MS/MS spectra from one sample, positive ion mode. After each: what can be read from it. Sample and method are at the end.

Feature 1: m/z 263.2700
Abundant: 132.139 [C7H18NO+ loss of C7H17NO]. Low abundance: 104.992 / 146.154.
Ion formula probably C14H35N2O2+. RT 24.9 min.

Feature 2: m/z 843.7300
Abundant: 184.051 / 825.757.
Ion formula probably C49H100N2O6P+. This scan alone may not settle the call. RT 25.0 min.

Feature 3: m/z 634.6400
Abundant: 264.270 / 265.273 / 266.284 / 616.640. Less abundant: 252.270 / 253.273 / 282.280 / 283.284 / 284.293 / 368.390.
Ion formula probably C42H82NO2+. What was isolated is the M+2 isotope of that ion. RT 25.4 min.

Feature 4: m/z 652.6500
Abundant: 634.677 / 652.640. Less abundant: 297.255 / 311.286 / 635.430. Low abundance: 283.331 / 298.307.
Reads as inorganic or metal-containing ion. This scan alone may not settle the call. RT 25.3 min.

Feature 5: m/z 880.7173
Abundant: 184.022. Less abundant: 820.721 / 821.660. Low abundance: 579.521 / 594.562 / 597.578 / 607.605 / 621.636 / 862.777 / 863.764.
Ion formula probably C52H99NO7P+. This scan alone may not settle the call. Much of the strong signal is not assigned to this ion. RT 24.8 min.

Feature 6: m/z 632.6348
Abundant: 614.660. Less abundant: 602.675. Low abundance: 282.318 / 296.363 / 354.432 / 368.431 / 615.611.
Reads as inorganic or metal-containing ion. RT 25.1 min.

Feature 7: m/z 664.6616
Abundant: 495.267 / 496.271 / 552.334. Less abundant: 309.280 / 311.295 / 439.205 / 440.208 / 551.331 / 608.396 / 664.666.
Ion formula probably C43H86NO3+. Much of the strong signal is not assigned to this ion. RT 25.6 min.

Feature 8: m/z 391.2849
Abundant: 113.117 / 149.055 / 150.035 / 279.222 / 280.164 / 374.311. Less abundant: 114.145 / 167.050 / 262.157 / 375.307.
Ion formula probably C24H39O4+. Much of the strong signal is not assigned to this ion. RT 25.6 min.

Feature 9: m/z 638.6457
Abundant: 284.296 [C18H38NO+] / 620.636 [C41H82NO2+ loss of H2O]. Less abundant: 266.285 [C18H36N+] / 283.264 [C18H35O2+] / 302.306 [C18H40NO2+] / 311.296 [C20H39O2+] / 354.374 [C23H48NO+] / 602.626 [C41H80NO+ loss of 2 H2O] / 621.639. Low abundance: 95.086.
Probably Cer 41:0;O2, C41H83NO3, as [M+H]+. RT 25.2 min.

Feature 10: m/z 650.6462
Abundant: 632.638 [C42H82NO2+ loss of H2O]. Less abundant: 282.255 / 300.273 / 633.372. Low abundance: 328.391 / 368.306 / 590.329 / 614.602 / 615.424.
C42H84NO3+; most likely C42H83NO3 as [M+H]+. No structure assigned. Class: Sphingolipids. This scan alone may not settle the call. RT 25.2 min.

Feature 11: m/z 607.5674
Abundant: 95.086 [C7H11+] / 109.101 [C8H13+] / 607.568 [C39H75O4+ (precursor)]. Less abundant: 97.101 [C7H13+] / 111.117 [C8H15+] / 123.117 [C9H15+] / 137.133 [C10H17+] / 267.269 [C18H35O+] / 268.301. Low abundance: 249.259 [C18H33+].
Composition C39H75O4+; not identified further. Class: Glycerolipids. RT 25.0 min.

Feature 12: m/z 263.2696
Abundant: 132.139 [C7H18NO+ loss of C7H17NO]. Low abundance: 104.993 / 146.154.
Ion formula probably C14H35N2O2+. RT 25.2 min.

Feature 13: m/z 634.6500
Abundant: 264.270 [C18H34N+] / 265.273 / 266.285 [C18H36N+] / 282.281 [C18H36NO+] / 368.391 [C24H50NO+] / 616.642 [C42H82NO+ loss of H2O]. Less abundant: 252.270 [C17H34N+] / 283.284 / 284.297 [C18H38NO+] / 617.646.
Composition C42H84NO2+; not identified further. This scan alone may not settle the call. RT 25.2 min.
Structure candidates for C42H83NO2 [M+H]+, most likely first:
- N-[(E,2S,3R)-3-hydroxyoctadec-4-en-2-yl]tetracosanamide, CCCCCCCCCCCCCC=CC(O)C(C)NC(=O)CCCCCCCCCCCCCCCCCCCCCCC: 0.29
- none of these: 0.71

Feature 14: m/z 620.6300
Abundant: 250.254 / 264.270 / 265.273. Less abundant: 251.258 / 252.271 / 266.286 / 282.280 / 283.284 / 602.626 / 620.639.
Reads as inorganic or metal-containing ion. This scan alone may not settle the call. RT 25.0 min.

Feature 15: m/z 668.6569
Abundant: 264.270 [C18H34N+] / 282.280 [C18H36NO+] / 283.264 [C18H35O2+] / 300.291 [C18H38NO2+] / 311.296 [C20H39O2+] / 318.301 [C18H40NO3+] / 368.390 [C24H50NO+] / 632.637 [C42H82NO2+ loss of 2 H2O] / 650.647 [C42H84NO3+ loss of H2O]. Less abundant: 651.651.
Probably Cer 42:0;O3, C42H85NO4, as [M+H]+. RT 24.8 min.

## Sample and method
Sample origin: Homo sapiens
Instrument: LTQ Velos ETD
Sample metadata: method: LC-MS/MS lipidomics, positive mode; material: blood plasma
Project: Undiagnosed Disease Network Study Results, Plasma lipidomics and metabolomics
